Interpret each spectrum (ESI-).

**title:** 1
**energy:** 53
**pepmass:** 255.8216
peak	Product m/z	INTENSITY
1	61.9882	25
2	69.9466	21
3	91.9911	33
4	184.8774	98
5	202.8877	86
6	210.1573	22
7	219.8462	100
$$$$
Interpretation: Reads as inorganic or metal-containing ion. (p = 0.80). Retention 1968 s.

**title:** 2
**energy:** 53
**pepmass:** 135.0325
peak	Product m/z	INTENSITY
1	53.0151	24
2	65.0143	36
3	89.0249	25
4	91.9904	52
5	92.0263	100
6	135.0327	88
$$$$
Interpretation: Losses from the precursor: HNCO to 92.0263. The spectrum may be mixed. Retention 1972 s.

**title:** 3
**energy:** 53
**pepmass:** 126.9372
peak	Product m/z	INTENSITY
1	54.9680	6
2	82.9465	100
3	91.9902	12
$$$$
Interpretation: Reads as inorganic or metal-containing ion. A better scan would help confirm this. (p = 0.78). Retention 1974 s.

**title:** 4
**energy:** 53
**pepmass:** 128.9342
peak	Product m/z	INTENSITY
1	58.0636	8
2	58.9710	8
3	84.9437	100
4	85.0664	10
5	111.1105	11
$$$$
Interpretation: Losses from the precursor: CO2 to 84.9437. Retention 1975 s.

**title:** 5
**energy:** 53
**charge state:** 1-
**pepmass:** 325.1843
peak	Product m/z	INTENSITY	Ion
1	79.9578	45
2	91.9891	32
3	91.9940	19
4	100.9058	13
5	119.0517	72
6	119.0592	14
7	170.0055	18	C7H6O3S-•
8	183.0130	100	C8H7O3S-
9	197.0294	22
10	325.1852	60	C18H29O3S- precursor
$$$$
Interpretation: Ion C18H29O3S-, likely [M-H]- of C18H30O3S; structure open. A better scan would help confirm this. (p = 0.75). Retention 1975 s.
Chance of each structure for C18H30O3S [M-H]-: 0.25 4-dodecan-3-ylbenzenesulfonic acid, CCCCCCCCCC(CC)c1ccc(S(=O)(=O)O)cc1; 0.03 4-dodecan-5-ylbenzenesulfonic acid, CCCCCCCC(CCCC)c1ccc(S(=O)(=O)O)cc1; 0.03 2-dodecylbenzenesulfonic acid, CCCCCCCCCCCCc1ccccc1S(=O)(=O)O; 0.69 other

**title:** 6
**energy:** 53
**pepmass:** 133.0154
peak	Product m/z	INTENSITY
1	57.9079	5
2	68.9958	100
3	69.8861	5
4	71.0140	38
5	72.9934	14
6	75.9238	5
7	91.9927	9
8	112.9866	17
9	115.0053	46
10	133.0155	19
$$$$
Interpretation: Losses from the precursor: H2O to 115.0053. Fragments with one fitting formula: 72.9934 C2HO3-, 71.0140 C3H3O2-. The spectrum may be mixed. Retention 1977 s.

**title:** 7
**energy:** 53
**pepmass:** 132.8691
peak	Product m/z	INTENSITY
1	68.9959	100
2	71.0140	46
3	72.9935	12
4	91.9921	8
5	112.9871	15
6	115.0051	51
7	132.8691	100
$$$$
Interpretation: No annotation. The spectrum may be mixed. Retention 1978 s.

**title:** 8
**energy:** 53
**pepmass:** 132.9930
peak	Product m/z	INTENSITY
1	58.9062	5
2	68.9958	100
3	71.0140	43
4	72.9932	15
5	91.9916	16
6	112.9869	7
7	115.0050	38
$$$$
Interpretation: Fragments with one fitting formula: 71.0140 C3H3O2-. The spectrum may be mixed. Retention 1978 s.

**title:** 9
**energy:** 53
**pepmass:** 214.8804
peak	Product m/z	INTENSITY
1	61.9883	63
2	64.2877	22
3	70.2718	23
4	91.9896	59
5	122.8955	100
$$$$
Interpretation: Reads as inorganic or metal-containing ion. A better scan would help confirm this. (p = 0.78). Retention 1978 s.

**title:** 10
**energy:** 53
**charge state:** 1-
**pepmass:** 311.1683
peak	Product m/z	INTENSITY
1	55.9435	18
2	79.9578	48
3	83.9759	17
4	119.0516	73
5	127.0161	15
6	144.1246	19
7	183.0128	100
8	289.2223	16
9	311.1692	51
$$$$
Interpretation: Composition C17H27O3S-; not identified further. A better scan would help confirm this. Retention 1978 s.

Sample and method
Species: Mus musculus
Mass spectrometer: Thermo Q Exactive Orbitrap
This injection: time: 4 h after injection; treatment: vehicle (saline); material: duodenum intestinal content; chromatography: HILIC; Merck SeQuant ZIC-HILIC (150 x 2.1 mm, 5 µm); treatment group: Vehicle
Title: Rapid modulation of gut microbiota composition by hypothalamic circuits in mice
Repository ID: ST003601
